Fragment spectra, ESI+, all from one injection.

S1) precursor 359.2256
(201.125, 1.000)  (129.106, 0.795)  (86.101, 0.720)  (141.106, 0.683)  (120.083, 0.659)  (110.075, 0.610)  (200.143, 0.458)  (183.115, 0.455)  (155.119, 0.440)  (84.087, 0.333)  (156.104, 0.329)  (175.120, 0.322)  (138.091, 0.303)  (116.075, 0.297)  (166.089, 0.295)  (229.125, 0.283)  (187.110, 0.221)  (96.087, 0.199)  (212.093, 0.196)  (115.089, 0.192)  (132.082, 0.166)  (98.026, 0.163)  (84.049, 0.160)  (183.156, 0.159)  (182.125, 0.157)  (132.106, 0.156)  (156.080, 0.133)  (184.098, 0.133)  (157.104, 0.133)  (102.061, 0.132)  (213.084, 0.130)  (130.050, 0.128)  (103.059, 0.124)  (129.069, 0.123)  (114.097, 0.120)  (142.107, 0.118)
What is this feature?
Tentative composition C16H31N4O5+. A better scan would help confirm this. Much of the strong signal is not assigned to this ion. Elutes at 207 s.

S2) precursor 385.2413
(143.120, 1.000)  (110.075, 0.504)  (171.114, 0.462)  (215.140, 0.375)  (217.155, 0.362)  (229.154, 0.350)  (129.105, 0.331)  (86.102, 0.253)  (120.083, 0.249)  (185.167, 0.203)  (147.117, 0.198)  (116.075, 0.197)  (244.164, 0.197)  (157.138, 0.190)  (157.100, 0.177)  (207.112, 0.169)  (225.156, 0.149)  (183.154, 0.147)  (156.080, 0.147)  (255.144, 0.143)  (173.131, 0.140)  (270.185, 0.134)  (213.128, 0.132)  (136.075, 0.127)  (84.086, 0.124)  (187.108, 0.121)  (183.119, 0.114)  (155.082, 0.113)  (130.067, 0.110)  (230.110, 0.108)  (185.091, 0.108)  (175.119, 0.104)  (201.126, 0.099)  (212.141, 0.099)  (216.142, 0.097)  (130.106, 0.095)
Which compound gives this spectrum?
Low-mass fragments fit 156.080 C11H10N+, 155.082 C7H11N2O2+, 147.117 C11H15+. Elutes at 207 s.

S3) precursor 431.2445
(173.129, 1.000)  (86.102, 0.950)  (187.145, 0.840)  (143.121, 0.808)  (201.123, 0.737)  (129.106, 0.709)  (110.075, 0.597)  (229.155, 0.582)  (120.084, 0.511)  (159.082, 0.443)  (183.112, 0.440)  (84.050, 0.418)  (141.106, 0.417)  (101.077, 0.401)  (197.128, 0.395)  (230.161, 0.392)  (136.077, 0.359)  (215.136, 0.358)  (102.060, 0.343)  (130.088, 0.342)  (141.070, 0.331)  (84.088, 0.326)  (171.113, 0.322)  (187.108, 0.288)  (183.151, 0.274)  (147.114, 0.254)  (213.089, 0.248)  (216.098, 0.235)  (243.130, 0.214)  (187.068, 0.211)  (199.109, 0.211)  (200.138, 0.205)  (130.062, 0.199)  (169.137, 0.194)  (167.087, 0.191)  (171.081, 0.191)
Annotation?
Low-mass fragments fit 141.070 C11H9+, 136.077 C8H10NO+. Commonly read as 136.077 (tyrosine immonium), though other structures fit. Elutes at 205 s.

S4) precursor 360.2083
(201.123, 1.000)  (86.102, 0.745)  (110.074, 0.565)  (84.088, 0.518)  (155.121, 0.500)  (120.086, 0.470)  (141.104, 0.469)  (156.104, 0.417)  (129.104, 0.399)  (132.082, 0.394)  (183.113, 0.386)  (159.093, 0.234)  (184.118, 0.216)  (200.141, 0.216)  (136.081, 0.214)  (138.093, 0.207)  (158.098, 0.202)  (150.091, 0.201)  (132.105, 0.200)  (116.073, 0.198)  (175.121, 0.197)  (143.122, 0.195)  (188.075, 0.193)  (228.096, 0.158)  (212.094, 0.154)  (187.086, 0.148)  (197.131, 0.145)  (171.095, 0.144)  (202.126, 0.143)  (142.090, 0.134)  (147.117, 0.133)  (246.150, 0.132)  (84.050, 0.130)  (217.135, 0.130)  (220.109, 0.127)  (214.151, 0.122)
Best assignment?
Low-mass fragments fit 147.117 C11H15+. Elutes at 216 s.

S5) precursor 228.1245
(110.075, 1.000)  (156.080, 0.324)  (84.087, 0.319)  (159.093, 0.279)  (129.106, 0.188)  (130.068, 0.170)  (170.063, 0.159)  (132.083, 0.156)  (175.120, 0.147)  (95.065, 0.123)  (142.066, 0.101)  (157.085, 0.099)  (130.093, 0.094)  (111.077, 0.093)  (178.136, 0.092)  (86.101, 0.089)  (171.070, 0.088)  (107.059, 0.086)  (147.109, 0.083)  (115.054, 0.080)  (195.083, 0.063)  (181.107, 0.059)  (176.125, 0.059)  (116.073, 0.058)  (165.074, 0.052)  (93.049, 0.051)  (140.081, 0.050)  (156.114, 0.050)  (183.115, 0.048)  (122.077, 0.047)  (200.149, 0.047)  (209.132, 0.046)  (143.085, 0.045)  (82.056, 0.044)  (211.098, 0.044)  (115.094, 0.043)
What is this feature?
Low-mass fragments fit 156.080 C11H10N+. Elutes at 214 s.

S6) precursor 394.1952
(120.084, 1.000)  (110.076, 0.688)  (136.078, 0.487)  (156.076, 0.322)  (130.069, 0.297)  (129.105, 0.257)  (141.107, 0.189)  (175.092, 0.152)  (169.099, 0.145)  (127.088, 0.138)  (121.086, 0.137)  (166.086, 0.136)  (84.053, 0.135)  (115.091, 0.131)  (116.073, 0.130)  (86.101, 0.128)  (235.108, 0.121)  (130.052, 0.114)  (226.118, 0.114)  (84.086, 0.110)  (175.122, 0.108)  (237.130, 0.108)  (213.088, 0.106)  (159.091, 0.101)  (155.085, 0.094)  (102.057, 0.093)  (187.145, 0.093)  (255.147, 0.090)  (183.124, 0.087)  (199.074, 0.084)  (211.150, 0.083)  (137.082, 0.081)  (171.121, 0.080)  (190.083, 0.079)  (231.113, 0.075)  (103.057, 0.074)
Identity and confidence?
Tentative composition C19H28N3O6+. Much of the strong signal is not assigned to this ion. Elutes at 203 s.

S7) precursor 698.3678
(155.084, 1.000)  (252.132, 0.951)  (229.153, 0.542)  (323.208, 0.525)  (698.368, 0.450)(C31H52N7O11+ precursor)  (185.168, 0.427)  (244.130, 0.367)  (201.125, 0.314)  (438.235, 0.308)  (351.202, 0.298)  (243.133, 0.271)(C9H17N5O3+•)  (229.116, 0.261)(C8H15N5O3+•)  (213.158, 0.255)  (226.121, 0.246)  (272.157, 0.238)(C7H22N5O6+)  (217.082, 0.229)(C8H13N2O5+)  (187.107, 0.219)(C8H15N2O3+)  (228.133, 0.214)(C8H16N6O2+•)  (242.112, 0.209)(C8H14N6O3+•)  (342.208, 0.209)(C10H28N7O6+)  (260.122, 0.202)(C5H18N5O7+)  (197.129, 0.196)(C10H17N2O2+)  (235.105, 0.195)(C7H15N4O5+)  (384.223, 0.192)  (245.115, 0.189)(C11H13N6O+)  (439.230, 0.182)  (143.121, 0.180)  (271.136, 0.179)(C6H19N6O6+)  (169.140, 0.178)  (258.109, 0.177)  (253.140, 0.175)(C9H21N2O6+)  (339.202, 0.168)  (567.280, 0.167)  (470.254, 0.164)(C27H36NO6+)  (224.103, 0.156)(C10H14N3O3+)  (549.265, 0.154)(C25H37N6O8+)
Identity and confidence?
Tentative composition C31H52N7O11+. A better scan would help confirm this. Estimated probability 0.74. Elutes at 207 s.

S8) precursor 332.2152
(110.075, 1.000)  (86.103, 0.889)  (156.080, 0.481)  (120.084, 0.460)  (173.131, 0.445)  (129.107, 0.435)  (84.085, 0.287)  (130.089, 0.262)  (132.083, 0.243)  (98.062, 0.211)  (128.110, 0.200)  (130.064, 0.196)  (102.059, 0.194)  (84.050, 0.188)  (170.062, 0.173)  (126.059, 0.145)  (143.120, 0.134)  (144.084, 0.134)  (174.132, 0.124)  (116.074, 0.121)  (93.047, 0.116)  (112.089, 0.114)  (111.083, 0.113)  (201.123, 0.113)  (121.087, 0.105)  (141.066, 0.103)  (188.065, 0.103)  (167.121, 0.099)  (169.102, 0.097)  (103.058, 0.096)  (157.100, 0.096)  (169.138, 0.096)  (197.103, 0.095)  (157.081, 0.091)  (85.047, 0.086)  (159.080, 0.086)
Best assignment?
Tentative composition C15H30N3O5+. The call may need more than this one scan. Much of the strong signal is not assigned to this ion. Elutes at 210 s.

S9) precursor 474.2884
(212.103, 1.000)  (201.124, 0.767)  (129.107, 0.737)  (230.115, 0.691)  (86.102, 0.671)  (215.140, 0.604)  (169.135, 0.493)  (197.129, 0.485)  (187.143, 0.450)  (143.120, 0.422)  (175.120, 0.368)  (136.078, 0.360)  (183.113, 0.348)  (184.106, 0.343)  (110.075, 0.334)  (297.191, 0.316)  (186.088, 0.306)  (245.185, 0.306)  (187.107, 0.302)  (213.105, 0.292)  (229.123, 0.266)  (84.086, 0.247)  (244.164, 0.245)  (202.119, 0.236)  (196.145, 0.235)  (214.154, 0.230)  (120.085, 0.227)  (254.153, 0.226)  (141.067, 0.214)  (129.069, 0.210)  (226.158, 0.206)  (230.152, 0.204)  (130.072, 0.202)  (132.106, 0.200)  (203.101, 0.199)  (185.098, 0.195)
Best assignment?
No annotation. Elutes at 216 s.

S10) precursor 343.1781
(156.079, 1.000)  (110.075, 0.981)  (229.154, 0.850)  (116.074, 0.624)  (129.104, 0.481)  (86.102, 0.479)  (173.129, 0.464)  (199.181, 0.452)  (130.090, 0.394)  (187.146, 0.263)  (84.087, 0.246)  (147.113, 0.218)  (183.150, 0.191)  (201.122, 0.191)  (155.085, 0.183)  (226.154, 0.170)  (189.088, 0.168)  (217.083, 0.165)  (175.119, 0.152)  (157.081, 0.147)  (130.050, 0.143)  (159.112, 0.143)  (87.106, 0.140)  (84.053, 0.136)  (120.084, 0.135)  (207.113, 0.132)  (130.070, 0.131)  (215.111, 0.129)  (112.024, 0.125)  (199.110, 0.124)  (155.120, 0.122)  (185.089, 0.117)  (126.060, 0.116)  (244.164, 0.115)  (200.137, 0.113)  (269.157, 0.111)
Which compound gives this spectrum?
Low-mass fragments fit 155.085 C12H11+, 147.113 C6H15N2O2+, 130.050 C5H8NO3+. Elutes at 202 s.

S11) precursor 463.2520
(187.144, 1.000)(C9H19N2O2+)  (173.128, 0.462)(C8H17N2O2+)  (201.125, 0.438)  (120.085, 0.437)  (183.113, 0.369)(C9H15N2O2+)  (110.074, 0.291)  (235.110, 0.279)(C15H13N3+•)  (86.101, 0.277)  (197.128, 0.244)(C10H17N2O2+)  (263.139, 0.240)(C14H19N2O3+)  (159.092, 0.234)(C10H11N2+)  (169.136, 0.223)  (104.056, 0.208)  (129.104, 0.196)  (143.121, 0.177)  (156.078, 0.176)(C6H10N3O2+)  (136.079, 0.158)  (150.065, 0.157)  (129.070, 0.149)(C10H9+)  (175.119, 0.148)(C6H15N4O2+)  (116.073, 0.132)  (147.115, 0.131)  (171.116, 0.128)(C13H15+)  (187.113, 0.128)  (217.131, 0.128)  (128.112, 0.126)  (200.139, 0.122)(C9H18N3O2+)  (216.097, 0.120)  (203.100, 0.114)  (157.099, 0.114)  (226.118, 0.114)(C10H16N3O3+)  (213.121, 0.113)  (175.088, 0.111)  (102.059, 0.108)  (215.143, 0.104)(C15H19O+)  (188.076, 0.103)
What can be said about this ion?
Ion C23H35N4O6+, likely [M+H]+ of C23H34N4O6; structure open. Class: Polypeptides. A better scan would help confirm this. Estimated probability 0.92. Elutes at 209 s.
Chance of each structure for C23H34N4O6 [M+H]+: 10% CC(C)CC(N)C(=O)N1CCCC1C(=O)NC(Cc1ccccc1)C(=O)NC(CO)C(=O)O (in silico); 6% CCC(C)C(N)C(=O)N1CCCC1C(=O)NC(Cc1ccccc1)C(=O)NC(CO)C(=O)O (in silico); 3% CCC(C)C(NC(=O)C1CCCN1C(=O)C(N)Cc1ccccc1)C(=O)NC(CO)C(=O)O; 81% something else

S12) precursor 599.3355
(169.098, 1.000)  (371.225, 0.503)(C12H31N6O7+)  (282.181, 0.443)(C14H24N3O3+)  (201.124, 0.425)(C9H17N2O3+)  (397.205, 0.358)(C13H29N6O8+)  (141.103, 0.345)(C7H13N2O+)  (326.170, 0.335)  (229.120, 0.333)(C11H13N6+)  (203.138, 0.237)  (372.231, 0.178)  (245.112, 0.131)(C8H15N5O4+•)  (254.186, 0.130)(C13H24N3O2+)  (215.138, 0.129)  (170.100, 0.107)  (157.137, 0.106)  (185.132, 0.104)  (369.209, 0.101)(C12H29N6O7+)  (230.117, 0.096)  (327.174, 0.089)  (129.107, 0.085)  (284.126, 0.083)  (242.148, 0.082)  (136.079, 0.082)  (202.126, 0.078)  (482.296, 0.073)(C23H40N5O6+)  (398.207, 0.072)  (283.180, 0.071)(C18H23N2O+)  (175.118, 0.070)(C6H15N4O2+)  (110.077, 0.069)  (86.102, 0.067)  (244.135, 0.065)  (200.140, 0.063)(C9H18N3O2+)  (183.151, 0.062)  (213.121, 0.059)  (156.078, 0.057)  (274.179, 0.055)
Which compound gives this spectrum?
Ion C27H47N6O9+, likely [M+H]+ of C27H46N6O9; structure open. Class: Polypeptides. Estimated probability 0.96. Elutes at 218 s.

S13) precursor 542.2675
(229.154, 1.000)(C11H21N2O3+)  (202.083, 0.327)(C7H12N3O4+)  (313.176, 0.224)(C15H25N2O5+)  (187.145, 0.219)(C9H19N2O2+)  (458.227, 0.210)(C24H32N3O6+ loss of CH8O4)  (215.139, 0.190)(C10H19N2O3+)  (295.166, 0.190)(C15H23N2O4+)  (279.168, 0.183)  (228.135, 0.180)(C10H18N3O3+)  (187.108, 0.166)(C8H15N2O3+)  (279.136, 0.159)(C17H17N3O+•)  (230.159, 0.152)  (201.123, 0.150)(C9H17N2O3+)  (244.130, 0.140)(C10H18N3O4+)  (331.186, 0.133)(C15H27N2O6+)  (227.177, 0.128)  (315.164, 0.114)(C12H27O9+)  (488.239, 0.113)(C25H34N3O7+ loss of 3 H2O)  (323.158, 0.104)  (86.101, 0.103)  (444.209, 0.100)(C20H32N2O9+•)  (265.151, 0.095)  (227.102, 0.094)(C10H15N2O4+)  (293.147, 0.090)  (211.145, 0.085)(C11H19N2O2+)  (261.122, 0.084)(C14H17N2O3+)  (297.143, 0.082)  (341.173, 0.076)  (414.195, 0.073)  (201.087, 0.068)(C8H13N2O4+)  (199.183, 0.067)  (524.254, 0.066)  (242.151, 0.065)(C11H20N3O3+)  (197.132, 0.062)(C15H17+)  (213.161, 0.061)  (245.118, 0.058)(C15H17O3+)
Annotation?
Ion C25H40N3O10+, likely [M+H]+ of C25H39N3O10; structure open. A better scan would help confirm this. Estimated probability 0.77. Elutes at 211 s.
Chance of each structure for C25H39N3O10 [M+H]+: 10% CC(C)CC(NC(=O)C(NCC(=O)C(O)C(O)C(O)CO)C(C)O)C(=O)NC(Cc1ccccc1)C(=O)O (in silico); 90% something else

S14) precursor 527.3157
(200.140, 1.000)(C9H18N3O2+)  (187.108, 0.583)(C8H15N2O3+)  (228.134, 0.402)(C10H18N3O3+)  (183.151, 0.135)  (229.154, 0.135)  (201.141, 0.120)  (183.114, 0.103)  (155.119, 0.098)  (129.106, 0.096)  (86.102, 0.092)  (171.115, 0.091)  (110.075, 0.088)  (230.078, 0.084)(C8H12N3O5+)  (211.143, 0.074)  (141.105, 0.071)  (143.118, 0.068)(C7H15N2O+)  (215.142, 0.063)  (120.083, 0.062)  (300.190, 0.054)  (188.113, 0.052)  (169.101, 0.049)(C13H13+)  (230.152, 0.048)  (226.119, 0.040)(C10H16N3O3+)  (173.128, 0.040)  (341.220, 0.039)  (156.079, 0.039)  (244.129, 0.039)  (185.056, 0.038)  (185.093, 0.038)  (247.111, 0.035)  (213.157, 0.035)  (244.165, 0.035)  (187.074, 0.031)  (270.184, 0.031)  (197.129, 0.031)  (254.153, 0.030)
What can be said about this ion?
Tentative composition C24H43N6O7+. Estimated probability 0.69. Elutes at 206 s.

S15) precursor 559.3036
(201.124, 1.000)(C9H17N2O3+)  (310.176, 0.848)(C15H24N3O4+)  (200.140, 0.707)(C9H18N3O2+)  (213.124, 0.599)(C10H17N2O3+)  (229.118, 0.465)(C10H17N2O4+)  (215.140, 0.452)(C10H19N2O3+)  (244.129, 0.422)(C10H18N3O4+)  (187.110, 0.390)(C11H13N3+•)  (183.116, 0.269)  (110.075, 0.264)  (343.162, 0.264)(C14H23N4O6+)  (247.111, 0.258)(C18H15O+)  (229.155, 0.251)(C11H21N2O3+)  (86.101, 0.247)  (357.174, 0.245)  (228.133, 0.236)(C8H16N6O2+•)  (187.146, 0.235)  (215.104, 0.220)(C10H11N6+)  (199.109, 0.215)  (141.103, 0.209)(C7H13N2O+)  (246.145, 0.198)(C10H20N3O4+)  (177.057, 0.197)(C13H7N+•)  (195.115, 0.190)  (197.131, 0.185)  (183.151, 0.184)  (199.183, 0.184)  (211.145, 0.182)(C11H19N2O2+)  (185.167, 0.178)  (231.099, 0.174)  (171.117, 0.168)(C13H15+)  (214.126, 0.165)  (129.105, 0.164)  (230.119, 0.156)  (279.133, 0.156)(C14H19N2O4+)  (213.089, 0.155)(C10H9N6+)  (217.085, 0.154)(C13H13O3+)
Which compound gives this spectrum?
Tentative composition C24H43N6O9+. A better scan would help confirm this. Estimated probability 0.54. Elutes at 210 s.

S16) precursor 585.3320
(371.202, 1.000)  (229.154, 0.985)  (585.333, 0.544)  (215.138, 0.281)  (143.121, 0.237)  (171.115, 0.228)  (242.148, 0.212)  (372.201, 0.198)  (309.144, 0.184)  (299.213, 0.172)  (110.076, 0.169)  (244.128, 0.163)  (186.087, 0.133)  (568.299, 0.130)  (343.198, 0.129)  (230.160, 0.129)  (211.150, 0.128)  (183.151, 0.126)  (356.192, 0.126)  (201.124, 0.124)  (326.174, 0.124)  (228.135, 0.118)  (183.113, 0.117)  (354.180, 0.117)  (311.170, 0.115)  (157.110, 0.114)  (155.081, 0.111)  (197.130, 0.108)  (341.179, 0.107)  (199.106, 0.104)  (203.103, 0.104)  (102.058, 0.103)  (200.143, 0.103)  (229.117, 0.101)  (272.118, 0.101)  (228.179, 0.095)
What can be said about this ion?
No annotation. Elutes at 200 s.

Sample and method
Species: Mus musculus
Acquired on: maXis 4G
Preparation in this study: Samples extracted with methanol-water (7:3) with sulfadimethoxine internal standard; reverse phase C18 LC-MS on a maXis qTOF, positive electrospray.
Treatment: taurocholic acid gavage
Material: jejunum
Extract: methanol-water (7:3)
Dataset: Bile acids gavage experiment
